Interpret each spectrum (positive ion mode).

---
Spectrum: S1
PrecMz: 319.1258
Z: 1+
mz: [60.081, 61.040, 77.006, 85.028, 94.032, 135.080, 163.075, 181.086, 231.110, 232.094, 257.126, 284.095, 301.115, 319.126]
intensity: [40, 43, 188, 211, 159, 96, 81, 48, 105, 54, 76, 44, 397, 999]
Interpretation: Ion C14H20N2NaO5+, likely [M+Na]+ of C14H20N2O5; structure open. RT 147 s.
Ranked candidates for C14H20N2O5 [M+Na]+: CC(=O)NC(CCCCn1c(C=O)ccc1CO)C(=O)O (in silico) (0.13) | CC=CC1CC(C(=O)O)N2C(=O)CC(O)C(NC(C)=O)C12 (0.10) | none of these (0.77)
Peaks: 60.081 C3H10N+ | 85.028 C4H5O2+ | 135.080 C9H11O+ (C5H9N2NaO4 lost) | 163.075 C10H11O2+ (C4H9N2NaO3 lost) | 181.086 C10H13O3+ (C4H7N2NaO2 lost) | 231.110 C11H16N2NaO2+ (C3H4O3 lost) | 232.094 C11H15NNaO3+ (C3H5NO2 lost) | 257.126 C13H18N2NaO2+ (CH2O3 lost) | 301.115 C14H18N2NaO4+ (H2O lost) | 319.126 C14H20N2NaO5+ precursor

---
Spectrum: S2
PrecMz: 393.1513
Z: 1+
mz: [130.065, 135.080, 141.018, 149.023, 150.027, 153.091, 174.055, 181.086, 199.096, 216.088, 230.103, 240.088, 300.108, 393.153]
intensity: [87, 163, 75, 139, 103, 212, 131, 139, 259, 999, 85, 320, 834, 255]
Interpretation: [M+H]+ of C16H20N6O6; best candidate, uncertain: COC(=O)NC(C(=O)OC)C(O)Cc1c(C)nc2n(C)c3nc[nH]c3c(=O)n12. A better scan would help confirm this. RT 148 s.
Ranked candidates for C16H20N6O6 [M+H]+: COC(=O)NC(C(=O)OC)C(O)Cc1c(C)nc2n(C)c3nc[nH]c3c(=O)n12 (0.61) | none of these (0.39)
Peaks: 130.065 C9H8N+ | 135.080 C9H11O+ | 141.018 C6H5O4+ | 149.023 C8H5O3+ | 153.091 C9H13O2+ | 174.055 C10H8NO2+ | 181.086 C10H13O3+ | 199.096 C10H15O4+ (C6H6N6O2 lost) | 216.088 C10H10N5O+ (C6H11NO5 lost) | 240.088 C12H10N5O+ (C4H11NO5 lost) | 300.108 C14H14N5O3+ (C2H7NO3 lost) | 393.153 C16H21N6O6+ precursor

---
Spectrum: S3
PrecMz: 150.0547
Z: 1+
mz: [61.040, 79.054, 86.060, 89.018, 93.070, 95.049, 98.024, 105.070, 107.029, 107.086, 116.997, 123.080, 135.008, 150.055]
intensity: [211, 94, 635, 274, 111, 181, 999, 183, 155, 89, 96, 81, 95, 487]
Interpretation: Best ion formula, uncertain: C8H8NO2+. Possibly formed in the source. RT 141 s.

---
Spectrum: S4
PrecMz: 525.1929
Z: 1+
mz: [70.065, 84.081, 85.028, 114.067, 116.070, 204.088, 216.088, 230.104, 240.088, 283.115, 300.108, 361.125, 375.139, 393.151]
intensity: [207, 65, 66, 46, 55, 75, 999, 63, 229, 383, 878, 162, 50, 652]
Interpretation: [M+H]+ of C21H28N6O10; best candidate, uncertain: COC(=O)NC(C(=O)OC)C(O)Cc1c(C)nc2n(C)c3c(ncn3C3OC(CO)C(O)C3O)c(=O)n12. RT 148 s.
Ranked candidates for C21H28N6O10 [M+H]+: COC(=O)NC(C(=O)OC)C(O)Cc1c(C)nc2n(C)c3c(ncn3C3OC(CO)C(O)C3O)c(=O)n12 (0.56) | none of these (0.44)
Peaks: 70.065 C4H8N+ | 84.081 C5H10N+ | 85.028 C4H5O2+ | 114.067 C4H8N3O+ | 116.070 C5H10NO2+ | 204.088 C9H10N5O+ | 216.088 C10H10N5O+ | 230.104 C11H12N5O+ | 375.139 C15H23N2O9+ (C6H6N4O lost)

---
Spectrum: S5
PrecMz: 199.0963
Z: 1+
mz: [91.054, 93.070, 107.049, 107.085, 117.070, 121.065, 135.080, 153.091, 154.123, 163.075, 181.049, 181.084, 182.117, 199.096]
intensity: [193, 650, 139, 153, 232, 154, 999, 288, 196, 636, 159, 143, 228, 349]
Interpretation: Ion C10H15O4+, likely [M+H]+ of C10H14O4; structure open. RT 147 s.
Peaks: 91.054 C7H7+ (C3H8O4 lost) | 93.070 C7H9+ (C3H6O4 lost) | 107.049 C7H7O+ (C3H8O3 lost) | 107.085 C8H11+ (C2H4O4 lost) | 117.070 C9H9+ (CH6O4 lost) | 121.065 C8H9O+ (C2H6O3 lost) | 135.080 C9H11O+ (CH2O2 + H2O lost) | 153.091 C9H13O2+ (CH2O2 lost) | 163.075 C10H11O2+ (2 H2O lost) | 199.096 C10H15O4+ precursor

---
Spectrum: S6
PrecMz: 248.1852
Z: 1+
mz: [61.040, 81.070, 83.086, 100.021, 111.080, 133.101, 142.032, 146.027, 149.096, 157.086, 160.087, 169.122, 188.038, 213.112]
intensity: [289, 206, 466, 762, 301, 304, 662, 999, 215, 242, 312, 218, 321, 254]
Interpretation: Best ion formula, uncertain: C12H26NO4+. A better scan would help confirm this. Much of the strong signal is not assigned to this ion. RT 150 s.

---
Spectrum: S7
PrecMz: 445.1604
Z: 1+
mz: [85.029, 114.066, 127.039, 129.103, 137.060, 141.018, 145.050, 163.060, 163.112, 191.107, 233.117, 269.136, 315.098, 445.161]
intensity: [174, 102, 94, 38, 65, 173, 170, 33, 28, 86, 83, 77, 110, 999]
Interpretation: [M+Na]+ of C17H30N2O8S; best candidate, uncertain: CC(C)(CO)C(O)C(=O)NCCC(=O)NCCSC(=O)CC(O)CCC(=O)O. Another ion of the same compound would help confirm this. RT 145 s.
Peaks: 85.029 C4H5O2+ | 127.039 C6H7O3+ | 129.103 C6H13N2O+ | 137.060 C8H9O2+ | 141.018 C6H5O4+ | 145.050 C6H9O4+ | 163.060 C6H11O5+ | 163.112 C11H15O+ | 191.107 C12H15O2+ | 233.117 C14H17O3+ | 269.136 C12H22NaO5+ (C5H8N2O3S lost) | 315.098 C11H20N2NaO5S+ (C6H10O3 lost) | 445.161 C17H30N2NaO8S+ precursor

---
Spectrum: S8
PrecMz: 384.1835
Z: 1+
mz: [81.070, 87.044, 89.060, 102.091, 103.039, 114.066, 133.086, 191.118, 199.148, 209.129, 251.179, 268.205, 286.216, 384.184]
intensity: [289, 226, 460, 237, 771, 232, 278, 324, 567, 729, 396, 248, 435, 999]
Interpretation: Best ion formula, uncertain: C19H30NO5S+. RT 148 s.
Ranked candidates for C19H29NO5S [M+H]+: CC12CCC3C(C(O)C=C4CC(OS(N)(=O)=O)CCC43C)C1CCC2=O (0.26) | none of these (0.74)
Peaks: 81.070 C6H9+ | 87.044 C4H7O2+ | 102.091 C5H12NO+ | 103.039 C4H7O3+ | 199.148 C15H19+ (C4H11NO5S lost) | 286.216 C19H28NO+ (H2O4S lost) | 384.184 C19H30NO5S+ precursor

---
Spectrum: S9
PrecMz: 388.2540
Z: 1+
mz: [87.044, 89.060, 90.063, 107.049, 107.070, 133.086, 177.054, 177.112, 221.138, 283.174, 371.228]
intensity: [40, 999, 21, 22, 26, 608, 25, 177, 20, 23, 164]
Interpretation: [M+NH4]+ of C16H34O9, probably Octaethylene glycol, OCCOCCOCCOCCOCCOCCOCCOCCO. Likely class: Organooxygen compounds. RT 146 s.
Ranked candidates for C16H34O9 [M+NH4]+: Octaethylene glycol, OCCOCCOCCOCCOCCOCCOCCOCCO (0.90) | none of these (0.10)
Peaks: 87.044 C4H7O2+ | 89.060 C4H9O2+ from *CCOCCO | 133.086 C6H13O3+ from *CCOCCOCCO | 177.112 C8H17O4+ from *CCOCCOCCOCCO | 371.228 C16H35O9+ (NH3 lost)

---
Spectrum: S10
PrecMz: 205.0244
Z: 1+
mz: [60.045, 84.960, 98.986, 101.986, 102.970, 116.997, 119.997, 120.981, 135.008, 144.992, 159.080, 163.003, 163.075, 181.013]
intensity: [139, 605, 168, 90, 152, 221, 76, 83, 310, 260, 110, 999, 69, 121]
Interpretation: Probably not a sample metabolite as such: calcium adduct ion, CaC3H9N4O4+. RT 138 s.

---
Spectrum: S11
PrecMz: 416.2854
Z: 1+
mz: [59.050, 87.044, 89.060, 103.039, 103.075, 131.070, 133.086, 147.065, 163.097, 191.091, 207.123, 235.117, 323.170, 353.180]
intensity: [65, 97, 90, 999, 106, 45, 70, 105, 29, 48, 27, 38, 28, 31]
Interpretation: Best ion formula, uncertain: C18H42NO9+. RT 148 s.
Peaks: 59.050 C3H7O+ | 87.044 C4H7O2+ | 89.060 C4H9O2+ | 103.039 C4H7O3+ | 103.075 C5H11O2+ | 131.070 C6H11O3+ | 133.086 C6H13O3+ | 147.065 C6H11O4+ | 191.091 C8H15O5+

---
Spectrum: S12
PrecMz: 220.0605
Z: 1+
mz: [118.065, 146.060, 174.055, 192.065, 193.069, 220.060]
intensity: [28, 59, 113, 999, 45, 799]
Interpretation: [M+H]+ of C11H9NO4; best candidate, uncertain: 4-hydroxy-8-methoxyquinoline-2-carboxylic acid, COc1cccc2c(O)cc(C(=O)O)nc12. Likely class: Quinolines and derivatives. RT 141 s.
Ranked candidates for C11H9NO4 [M+H]+: 4-hydroxy-8-methoxyquinoline-2-carboxylic acid, COc1cccc2c(O)cc(C(=O)O)nc12 (0.56) | none of these (0.44)
Peaks: 146.060 C9H8NO+ (C2H2O3 lost) | 174.055 C10H8NO2+ (CH2O2 lost) | 192.065 C10H10NO3+ (CO lost) | 220.060 C11H10NO4+ precursor

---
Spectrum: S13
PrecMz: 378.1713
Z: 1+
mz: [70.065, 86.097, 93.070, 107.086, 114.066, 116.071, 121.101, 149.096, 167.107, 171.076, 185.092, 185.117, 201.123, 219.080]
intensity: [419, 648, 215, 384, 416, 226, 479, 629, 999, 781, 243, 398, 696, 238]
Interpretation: Best ion formula, uncertain: C15H28N3O6S+. RT 141 s.
Peaks: 70.065 C4H8N+ | 86.097 C5H12N+ | 93.070 C7H9+ | 107.086 C8H11+ | 114.066 C4H8N3O+ | 116.071 C5H10NO2+ | 121.101 C9H13+ | 149.096 C10H13O+ | 167.107 C10H15O2+ | 171.076 C7H11N2O3+ | 185.092 C8H13N2O3+ (C7H15NO3S lost) | 185.117 C10H17O3+ (C5H11N3O3S lost) | 201.123 C9H17N2O3+ (C6H11NO3S lost) | 219.080 C8H15N2O3S+ (C7H13NO3 lost)

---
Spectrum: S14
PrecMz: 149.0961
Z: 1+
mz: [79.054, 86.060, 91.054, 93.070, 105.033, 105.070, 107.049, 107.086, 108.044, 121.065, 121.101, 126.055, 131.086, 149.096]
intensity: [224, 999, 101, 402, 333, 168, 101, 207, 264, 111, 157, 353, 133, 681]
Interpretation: Composition C10H13O+; not identified further. RT 144 s.
Peaks: 79.054 C6H7+ (C4H6O lost) | 91.054 C7H7+ (C3H6O lost) | 93.070 C7H9+ (C3H4O lost) | 105.033 C7H5O+ (C3H8 lost) | 105.070 C8H9+ (C2H4O lost) | 107.049 C7H7O+ (C3H6 lost) | 107.086 C8H11+ (C2H2O lost) | 121.065 C8H9O+ (C2H4 lost) | 121.101 C9H13+ (CO lost) | 131.086 C10H11+ (H2O lost) | 149.096 C10H13O+ precursor

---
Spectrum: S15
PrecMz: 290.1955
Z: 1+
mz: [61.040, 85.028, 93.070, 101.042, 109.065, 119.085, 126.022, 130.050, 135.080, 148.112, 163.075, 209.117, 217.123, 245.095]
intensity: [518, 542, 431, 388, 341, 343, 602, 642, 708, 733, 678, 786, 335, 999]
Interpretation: Best ion formula, uncertain: C14H28NO5+. A better scan would help confirm this. RT 145 s.
Peaks: 85.028 C4H5O2+ | 93.070 C7H9+ (C7H19NO5 lost) | 109.065 C7H9O+ (C7H19NO4 lost) | 119.085 C9H11+ (C5H17NO5 lost) | 130.050 C5H8NO3+ (C9H20O2 lost) | 135.080 C9H11O+ (C5H17NO4 lost) | 148.112 C10H14N+ (C4H14O5 lost) | 209.117 C12H17O3+ (C2H11NO2 lost)

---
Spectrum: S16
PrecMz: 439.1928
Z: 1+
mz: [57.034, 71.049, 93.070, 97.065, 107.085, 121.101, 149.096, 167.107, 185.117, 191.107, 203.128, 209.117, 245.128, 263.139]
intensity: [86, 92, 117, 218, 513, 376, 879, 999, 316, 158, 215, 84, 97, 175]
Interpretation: Best ion formula, uncertain: C20H32NaO9+. The call may need more than this one scan. RT 146 s.
Peaks: 57.034 C3H5O+ | 71.049 C4H7O+ | 93.070 C7H9+ | 97.065 C6H9O+ | 107.085 C8H11+ | 121.101 C9H13+ | 149.096 C10H13O+ | 167.107 C10H15O2+ | 185.117 C10H17O3+ | 191.107 C12H15O2+ | 203.128 C10H19O4+ | 209.117 C12H17O3+

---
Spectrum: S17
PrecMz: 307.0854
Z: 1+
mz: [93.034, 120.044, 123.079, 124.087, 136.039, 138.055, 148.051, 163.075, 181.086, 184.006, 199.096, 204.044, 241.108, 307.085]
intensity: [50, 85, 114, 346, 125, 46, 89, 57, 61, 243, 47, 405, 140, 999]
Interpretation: [M+H]+ of C13H14N4O3S, probably Cc1cc(C)nc(NS(=O)(=O)c2ccc(NC=O)cc2)n1. Likely class: Benzene and substituted derivatives. RT 143 s.
Ranked candidates for C13H14N4O3S [M+H]+: Cc1cc(C)nc(NS(=O)(=O)c2ccc(NC=O)cc2)n1 (0.70) | none of these (0.30)
Peaks: 93.034 C6H5O+ | 120.044 C7H6NO+ from *c1ccc(NC=O)cc1 | 123.079 C6H9N3+• | 124.087 C6H10N3+ from *Nc1nc(C)cc(C)n1 | 136.039 C7H6NO2+ (C6H9N3OS lost) | 138.055 C7H8NO2+ (C6H7N3OS lost) | 148.051 C7H6N3O+ (C6H9NO2S lost) | 163.075 C10H11O2+ (C3H4N4OS lost) | 181.086 C10H13O3+ (C3H2N4S lost) | 184.006 C7H6NO3S+ from *S(=O)(=O)c1ccc(NC=O)cc1 | 204.044 C6H10N3O3S+ (C7H5N lost) | 241.108 C13H13N4O+ (H2O2S lost) | 307.085 C13H15N4O3S+ precursor

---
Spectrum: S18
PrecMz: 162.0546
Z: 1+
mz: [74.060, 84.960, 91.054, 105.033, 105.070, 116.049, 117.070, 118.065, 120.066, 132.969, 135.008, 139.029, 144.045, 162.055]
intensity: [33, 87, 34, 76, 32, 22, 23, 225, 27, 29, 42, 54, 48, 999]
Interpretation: Best ion formula, uncertain: C9H8NO2+. RT 139 s.
Ranked candidates for C9H9NO3 [M+H-H2O]+: Hippuric acid, O=C(O)CNC(=O)c1ccccc1 (0.32) | none of these (0.68)
Peaks: 91.054 C7H7+ (C2HNO2 lost) | 105.033 C7H5O+ (C2H3NO lost) | 116.049 C8H6N+ (CH2O2 lost) | 118.065 C8H8N+ (CO2 lost) | 144.045 C9H6NO+ (H2O lost) | 162.055 C9H8NO2+ precursor

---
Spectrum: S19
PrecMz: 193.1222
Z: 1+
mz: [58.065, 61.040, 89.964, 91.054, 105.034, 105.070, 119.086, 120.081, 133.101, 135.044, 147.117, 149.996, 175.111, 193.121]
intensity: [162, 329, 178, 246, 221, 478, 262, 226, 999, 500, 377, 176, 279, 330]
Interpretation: Neutral losses: H2O to 175.111, CH2O2 to 147.117, C2H4O2 to 133.101. Small ions: 147.117 C11H15+, 133.101 C10H13+, 120.081 C8H10N+, 119.086 C9H11+, 105.070 C8H9+, 91.054 C7H7+, 58.065 C3H8N+. Formula: undetermined. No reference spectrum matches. RT 144 s.

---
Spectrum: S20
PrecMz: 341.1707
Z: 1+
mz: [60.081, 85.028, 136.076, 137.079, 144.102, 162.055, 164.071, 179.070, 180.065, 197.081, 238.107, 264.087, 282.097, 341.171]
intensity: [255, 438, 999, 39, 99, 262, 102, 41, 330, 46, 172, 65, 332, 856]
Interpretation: Best ion formula, uncertain: C16H25N2O6+. RT 142 s.
Peaks: 60.081 C3H10N+ | 85.028 C4H5O2+ | 136.076 C8H10NO+ | 144.102 C7H14NO2+ (C9H11NO4 lost) | 162.055 C9H8NO2+ (C7H17NO4 lost) | 164.071 C9H10NO2+ (C7H15NO4 lost) | 179.070 C10H11O3+ (C6H14N2O3 lost) | 180.065 C9H10NO3+ (C7H15NO3 lost) | 197.081 C10H13O4+ (C6H12N2O2 lost) | 238.107 C12H16NO4+ (C4H9NO2 lost) | 264.087 C13H14NO5+ (C3H11NO lost) | 282.097 C13H16NO6+ (C3H9N lost) | 341.171 C16H25N2O6+ precursor

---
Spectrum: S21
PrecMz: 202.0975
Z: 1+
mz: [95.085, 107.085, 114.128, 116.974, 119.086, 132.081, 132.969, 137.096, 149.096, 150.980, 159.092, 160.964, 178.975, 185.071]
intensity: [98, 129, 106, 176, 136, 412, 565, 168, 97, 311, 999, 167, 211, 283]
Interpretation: Best ion formula, uncertain: C11H12N3O+. RT 140 s.
Peaks: 107.085 C8H11+ (C3HN3O lost) | 119.086 C9H11+ (C2HN3O lost) | 132.081 C9H10N+ (C2H2N2O lost) | 159.092 C10H11N2+ (HNCO lost) | 185.071 C11H9N2O+ (NH3 lost)

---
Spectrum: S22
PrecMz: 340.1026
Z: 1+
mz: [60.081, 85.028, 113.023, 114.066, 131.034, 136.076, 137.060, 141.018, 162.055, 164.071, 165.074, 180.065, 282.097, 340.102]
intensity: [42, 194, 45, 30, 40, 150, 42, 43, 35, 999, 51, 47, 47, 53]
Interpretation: Ion C15H18NO8+, likely [M+H]+ of C15H17NO8; structure open. Likely class: Organooxygen compounds. RT 139 s.
Ranked candidates for C15H17NO8 [M+H]+: C=CC(=O)Nc1ccc(OC2OC(C(=O)O)C(O)C(O)C2O)cc1 (0.05) | 6-Hydroxy-5-methoxyindole glucuronide, COc1cc2cc[nH]c2cc1OC1OC(C(=O)O)C(O)C(O)C1O (0.05) | 5-Hydroxy-6-methoxyindole glucuronide, COc1cc2[nH]ccc2cc1OC1OC(C(=O)O)C(O)C(O)C1O (0.04) | none of these (0.86)
Peaks: 60.081 C3H10N+ | 85.028 C4H5O2+ | 113.023 C5H5O3+ | 131.034 C5H7O4+ | 136.076 C8H10NO+ | 137.060 C8H9O2+ | 141.018 C6H5O4+ (C9H13NO4 lost) | 164.071 C9H10NO2+ (C6H8O6 lost) | 180.065 C9H10NO3+ (C6H8O5 lost) | 282.097 C13H16NO6+ (C2H2O2 lost) | 340.102 C15H18NO8+ precursor

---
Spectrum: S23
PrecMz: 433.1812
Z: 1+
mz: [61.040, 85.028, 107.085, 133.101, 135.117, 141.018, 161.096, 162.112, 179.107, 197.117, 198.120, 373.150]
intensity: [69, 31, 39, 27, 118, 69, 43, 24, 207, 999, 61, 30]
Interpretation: Ion C18H29N2O10+, likely [M+H]+ of C18H28N2O10; structure open. A better scan would help confirm this. RT 145 s.
Peaks: 135.117 C10H15+ | 141.018 C6H5O4+ | 161.096 C11H13O+ | 179.107 C11H15O2+ | 197.117 C11H17O3+

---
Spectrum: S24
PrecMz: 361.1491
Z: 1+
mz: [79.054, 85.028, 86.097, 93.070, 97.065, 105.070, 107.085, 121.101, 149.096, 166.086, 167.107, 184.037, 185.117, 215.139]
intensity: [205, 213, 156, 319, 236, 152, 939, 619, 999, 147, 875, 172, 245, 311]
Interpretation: Neutral losses: C6H8O6 to 185.117. Small ions: 149.096 C10H13O+, 121.101 C9H13+, 107.085 C8H11+, 105.070 C8H9+, 97.065 C6H9O+, 93.070 C7H9+, 86.097 C5H12N+, 85.028 C4H5O2+, 79.054 C6H7+. Formula: undetermined. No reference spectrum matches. RT 145 s.

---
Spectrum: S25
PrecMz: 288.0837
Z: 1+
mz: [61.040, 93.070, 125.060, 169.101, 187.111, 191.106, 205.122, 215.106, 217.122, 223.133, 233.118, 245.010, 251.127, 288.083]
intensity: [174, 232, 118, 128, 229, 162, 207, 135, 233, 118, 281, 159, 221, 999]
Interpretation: Best ion formula, uncertain: C13H15NNaO5+. A better scan would help confirm this. Much of the strong signal is not assigned to this ion. RT 140 s.

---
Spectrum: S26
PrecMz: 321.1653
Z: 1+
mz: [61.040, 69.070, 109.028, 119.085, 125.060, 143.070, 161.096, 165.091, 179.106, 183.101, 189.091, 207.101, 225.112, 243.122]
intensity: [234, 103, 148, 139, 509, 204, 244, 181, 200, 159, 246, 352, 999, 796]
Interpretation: Best ion formula, uncertain: C13H25N2O7+. Another ion of the same compound would help confirm this. RT 149 s.
Peaks: 69.070 C5H9+ | 109.028 C6H5O2+ | 119.085 C9H11+ | 125.060 C7H9O2+ (C6H16N2O5 lost) | 143.070 C7H11O3+ (C6H14N2O4 lost) | 161.096 C11H13O+ (C2H12N2O6 lost) | 165.091 C10H13O2+ (C3H12N2O5 lost) | 179.106 C11H15O2+ (C2H10N2O5 lost) | 183.101 C10H15O3+ (C3H10N2O4 lost) | 189.091 C12H13O2+ (CH12N2O5 lost) | 207.101 C12H15O3+ (CH10N2O4 lost) | 225.112 C12H17O4+ (CH8N2O3 lost) | 243.122 C12H19O5+ (CH6N2O2 lost)

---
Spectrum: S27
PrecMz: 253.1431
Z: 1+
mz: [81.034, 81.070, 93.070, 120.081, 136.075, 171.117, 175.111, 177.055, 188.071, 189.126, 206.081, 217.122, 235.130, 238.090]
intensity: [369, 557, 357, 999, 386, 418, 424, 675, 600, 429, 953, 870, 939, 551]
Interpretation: Neutral losses: 2 H2O to 217.122. Small ions: 120.081 C8H10N+, 93.070 C7H9+, 81.070 C6H9+, 81.034 C5H5O+. Formula: undetermined. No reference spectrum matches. RT 149 s.

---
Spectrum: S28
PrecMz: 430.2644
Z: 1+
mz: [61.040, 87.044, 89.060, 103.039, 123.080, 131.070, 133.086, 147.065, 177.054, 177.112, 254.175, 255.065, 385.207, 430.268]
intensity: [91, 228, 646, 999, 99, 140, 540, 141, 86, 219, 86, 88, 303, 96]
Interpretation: [M+NH4]+ of C18H36O10; best candidate, uncertain: CCOC(=O)COCCOCCOCCOCCOCCOCCOCCO. Likely class: Carboxylic acids and derivatives. RT 148 s.
Ranked candidates for C18H36O10 [M+NH4]+: CCOC(=O)COCCOCCOCCOCCOCCOCCOCCO (0.66) | COC(=O)CCOCCOCCOCCOCCOCCOCCOCCO (0.05) | none of these (0.29)
Peaks: 87.044 C4H7O2+ | 89.060 C4H9O2+ | 103.039 C4H7O3+ | 123.080 C8H11O+ | 131.070 C6H11O3+ | 133.086 C6H13O3+ | 147.065 C6H11O4+ | 177.054 C10H9O3+ | 177.112 C8H17O4+ | 385.207 C16H33O10+ (C2H7N lost) | 430.268 C18H40NO10+ precursor

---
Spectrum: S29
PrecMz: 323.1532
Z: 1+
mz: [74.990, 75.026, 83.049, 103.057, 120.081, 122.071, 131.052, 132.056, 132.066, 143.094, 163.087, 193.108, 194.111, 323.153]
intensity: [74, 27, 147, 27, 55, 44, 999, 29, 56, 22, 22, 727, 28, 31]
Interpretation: Formula candidates: C15H23N4O2S+, score 0.65. If right, neutral C15H22N4O2S, [M+H]+. Assuming C15H23N4O2S+: fragment formulas: 193.108 C9H13N4O+, 131.052 C6H11OS+, 122.071 C6H8N3+, 120.081 C8H10N+, 83.049 C5H7O+, 74.990 C2H3OS+. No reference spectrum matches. RT 139 s.

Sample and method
Species: Homo sapiens
Instrument: Q Exactive
Material: urine
Method: C18 RP-UHPLC, positive mode, Q Exactive
Project: IIN - Seed Urine Data
